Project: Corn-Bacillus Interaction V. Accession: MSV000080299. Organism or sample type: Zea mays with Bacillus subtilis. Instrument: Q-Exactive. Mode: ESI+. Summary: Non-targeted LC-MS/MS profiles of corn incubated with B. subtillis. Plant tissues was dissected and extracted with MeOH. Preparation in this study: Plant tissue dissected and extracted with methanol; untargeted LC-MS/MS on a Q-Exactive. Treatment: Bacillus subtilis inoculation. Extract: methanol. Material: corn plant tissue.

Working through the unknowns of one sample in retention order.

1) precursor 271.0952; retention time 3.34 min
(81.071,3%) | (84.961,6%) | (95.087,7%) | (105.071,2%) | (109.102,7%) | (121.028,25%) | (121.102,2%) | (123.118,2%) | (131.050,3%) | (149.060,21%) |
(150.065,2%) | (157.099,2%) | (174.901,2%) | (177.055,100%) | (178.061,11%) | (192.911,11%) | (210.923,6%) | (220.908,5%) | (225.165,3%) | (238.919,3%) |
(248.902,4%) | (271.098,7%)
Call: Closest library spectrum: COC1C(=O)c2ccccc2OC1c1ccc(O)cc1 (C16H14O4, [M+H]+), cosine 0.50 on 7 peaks; too weak to name it. Ranked ion formulas (unconfirmed): C16H15O4+ 0.43. Low-mass fragments fit 95.087 C7H11+.

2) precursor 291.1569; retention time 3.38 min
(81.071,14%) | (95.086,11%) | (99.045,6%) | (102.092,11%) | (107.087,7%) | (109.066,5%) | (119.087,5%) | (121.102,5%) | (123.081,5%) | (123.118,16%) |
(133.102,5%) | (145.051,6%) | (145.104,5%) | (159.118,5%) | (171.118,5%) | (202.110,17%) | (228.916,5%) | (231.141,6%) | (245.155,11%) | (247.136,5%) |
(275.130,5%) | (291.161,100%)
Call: Low-mass fragments fit 123.081 C8H11O+, 119.087 C9H11+, 109.066 C7H9O+, 102.092 C5H12NO+, 99.045 C5H7O2+, 95.086 C7H11+, 81.071 C6H9+.

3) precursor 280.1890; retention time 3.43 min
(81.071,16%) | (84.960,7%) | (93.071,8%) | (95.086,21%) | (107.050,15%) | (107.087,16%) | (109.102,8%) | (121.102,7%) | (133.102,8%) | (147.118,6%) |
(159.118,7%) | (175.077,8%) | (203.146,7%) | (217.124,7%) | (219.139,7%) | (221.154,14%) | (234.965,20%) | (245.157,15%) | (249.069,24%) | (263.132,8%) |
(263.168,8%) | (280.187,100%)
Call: Low-mass fragments fit 109.102 C8H13+, 95.086 C7H11+, 81.071 C6H9+.

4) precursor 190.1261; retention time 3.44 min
(78.001,11%) <CH4NOS+> | (86.096,6%) <C5H12N+> | (105.071,1%) | (105.963,3%) | (107.085,2%) <C8H11+> | (116.966,3%) | (121.101,2%) <C9H13+> | (123.082,1%) | (128.019,2%) | (131.087,1%) |
(133.066,2%) | (134.063,29%) <C5H12NOS+> | (135.067,2%) | (135.082,1%) | (139.982,5%) | (145.103,1%) | (148.081,3%) | (165.066,1%) | (167.964,1%) | (167.979,7%) |
(173.132,2%) | (190.126,100%) <precursor>
Call: Likely formula C9H19NOS ([M+H]+, ion C9H20NOS+). (p = 0.82)

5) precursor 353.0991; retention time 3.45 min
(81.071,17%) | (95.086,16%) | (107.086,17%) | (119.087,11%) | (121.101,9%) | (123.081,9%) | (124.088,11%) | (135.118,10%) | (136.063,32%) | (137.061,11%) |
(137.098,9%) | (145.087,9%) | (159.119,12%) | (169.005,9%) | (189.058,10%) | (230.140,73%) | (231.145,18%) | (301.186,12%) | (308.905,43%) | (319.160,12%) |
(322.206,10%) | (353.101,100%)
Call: Composition C18H18NaO6+; not identified further. This ion alone may not settle the call.

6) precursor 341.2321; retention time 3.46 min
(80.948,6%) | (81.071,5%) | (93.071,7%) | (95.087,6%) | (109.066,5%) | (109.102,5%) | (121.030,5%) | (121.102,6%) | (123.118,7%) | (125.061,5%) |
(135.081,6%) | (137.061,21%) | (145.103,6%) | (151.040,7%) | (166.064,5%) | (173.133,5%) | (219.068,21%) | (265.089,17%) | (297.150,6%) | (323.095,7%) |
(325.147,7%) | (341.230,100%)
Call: Low-mass fragments fit 173.133 C13H17+, 135.081 C9H11O+, 109.102 C8H13+, 95.087 C7H11+, 93.071 C7H9+, 81.071 C6H9+.

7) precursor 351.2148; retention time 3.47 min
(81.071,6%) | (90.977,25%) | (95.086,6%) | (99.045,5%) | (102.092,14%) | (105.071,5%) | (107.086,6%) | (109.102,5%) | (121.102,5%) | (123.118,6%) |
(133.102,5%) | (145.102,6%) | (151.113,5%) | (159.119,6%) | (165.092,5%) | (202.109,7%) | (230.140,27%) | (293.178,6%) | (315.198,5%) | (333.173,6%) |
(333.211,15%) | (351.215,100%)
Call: Composition C20H31O5+; not identified further. This scan alone may not settle the call.

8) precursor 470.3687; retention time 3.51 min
(81.070,4%) <C6H9+> | (87.045,5%) <C4H7O2+> | (89.060,17%) <C4H9O2+> | (95.086,7%) <C7H11+> | (107.086,5%) <C8H11+> | (115.076,8%) <C6H11O2+> | (117.091,100%) <C6H13O2+> | (119.086,6%) <C9H11+> | (121.103,5%) | (133.087,13%) |
(135.118,5%) <C10H15+> | (140.069,5%) | (147.118,3%) | (175.133,39%) <C9H19O3+> | (177.114,5%) | (201.166,5%) | (205.161,5%) | (233.178,13%) <C15H23NO+•> | (251.187,5%) <C12H27O5+> | (425.317,17%) |
(435.227,3%) | (447.352,8%)
Call: Likely formula C23H48O8 ([M+NH4]+, ion C23H52NO8+). This scan alone may not settle the call. (p = 0.74).
Possible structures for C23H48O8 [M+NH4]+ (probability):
  0.26 CCOCC(C)OCC(C)OCC(C)OCC(C)OCC(C)OCC(C)OCC(C)O
  0.07 CCOC(C)COC(C)COC(C)COC(C)COC(C)COC(C)COC(C)CO
  0.03 COCC(C)OCC(C)OCC(C)OCC(C)OCC(C)OCC(C)OCC(C)OC
  0.64 something else

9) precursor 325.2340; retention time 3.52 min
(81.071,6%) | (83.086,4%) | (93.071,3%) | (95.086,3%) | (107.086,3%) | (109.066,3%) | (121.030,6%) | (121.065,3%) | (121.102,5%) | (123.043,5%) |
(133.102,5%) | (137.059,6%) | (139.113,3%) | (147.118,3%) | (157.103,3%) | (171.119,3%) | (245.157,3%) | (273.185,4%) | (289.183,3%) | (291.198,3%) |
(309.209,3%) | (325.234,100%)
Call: Low-mass fragments fit 121.102 C9H13+, 121.065 C8H9O+, 109.066 C7H9O+, 107.086 C8H11+, 95.086 C7H11+, 93.071 C7H9+, 83.086 C6H11+, 81.071 C6H9+.

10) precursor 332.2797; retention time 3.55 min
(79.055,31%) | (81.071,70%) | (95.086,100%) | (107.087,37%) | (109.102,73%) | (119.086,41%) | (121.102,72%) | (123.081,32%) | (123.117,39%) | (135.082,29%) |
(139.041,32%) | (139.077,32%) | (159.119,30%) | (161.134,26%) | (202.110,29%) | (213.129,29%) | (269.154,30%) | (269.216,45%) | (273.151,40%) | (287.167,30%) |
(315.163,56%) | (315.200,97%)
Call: Tentative composition C18H38NO4+. This scan alone may not settle the call.

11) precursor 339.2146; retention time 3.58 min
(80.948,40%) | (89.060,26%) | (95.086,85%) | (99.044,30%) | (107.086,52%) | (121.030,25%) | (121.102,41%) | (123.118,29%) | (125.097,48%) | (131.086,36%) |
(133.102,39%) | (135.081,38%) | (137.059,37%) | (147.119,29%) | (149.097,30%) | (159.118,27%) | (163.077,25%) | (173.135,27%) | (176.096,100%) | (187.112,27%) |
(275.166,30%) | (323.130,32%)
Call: Low-mass fragments fit 135.081 C9H11O+, 131.086 C10H11+, 125.097 C8H13O+, 123.118 C9H15+, 121.102 C9H13+, 107.086 C8H11+, 95.086 C7H11+, 89.060 C4H9O2+.

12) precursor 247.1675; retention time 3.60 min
(84.960,2%) | (105.071,2%) | (124.087,100%) <C6H10N3+> | (125.092,7%) | (148.088,2%) | (165.115,2%) | (171.119,2%) | (189.093,4%) | (189.130,2%) | (206.143,2%) |
(231.142,4%)
Call: Tentative composition C12H19N6+. (p = 0.87)

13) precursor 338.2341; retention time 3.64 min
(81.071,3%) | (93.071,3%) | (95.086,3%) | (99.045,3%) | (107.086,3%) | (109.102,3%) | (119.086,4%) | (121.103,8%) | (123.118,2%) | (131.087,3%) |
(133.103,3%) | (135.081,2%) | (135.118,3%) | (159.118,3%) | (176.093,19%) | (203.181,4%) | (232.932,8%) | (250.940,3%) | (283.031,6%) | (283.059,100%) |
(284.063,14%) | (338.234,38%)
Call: Tentative composition C19H32NO4+. This scan alone may not settle the call. Much of the strong signal is not assigned to this ion.

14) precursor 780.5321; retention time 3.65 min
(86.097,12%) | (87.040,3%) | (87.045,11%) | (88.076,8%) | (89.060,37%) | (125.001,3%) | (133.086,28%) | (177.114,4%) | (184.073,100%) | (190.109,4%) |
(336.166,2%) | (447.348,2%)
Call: Low-mass fragments fit 89.060 C4H9O2+, 88.076 C4H10NO+, 87.045 C4H7O2+, 86.097 C5H12N+.

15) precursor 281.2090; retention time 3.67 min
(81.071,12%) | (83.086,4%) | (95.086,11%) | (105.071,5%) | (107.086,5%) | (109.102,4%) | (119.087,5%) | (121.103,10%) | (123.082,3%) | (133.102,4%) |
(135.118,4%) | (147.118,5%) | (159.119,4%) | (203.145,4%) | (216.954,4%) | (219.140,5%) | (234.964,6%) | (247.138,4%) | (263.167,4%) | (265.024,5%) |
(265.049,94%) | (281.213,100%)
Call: Low-mass fragments fit 81.071 C6H9+.
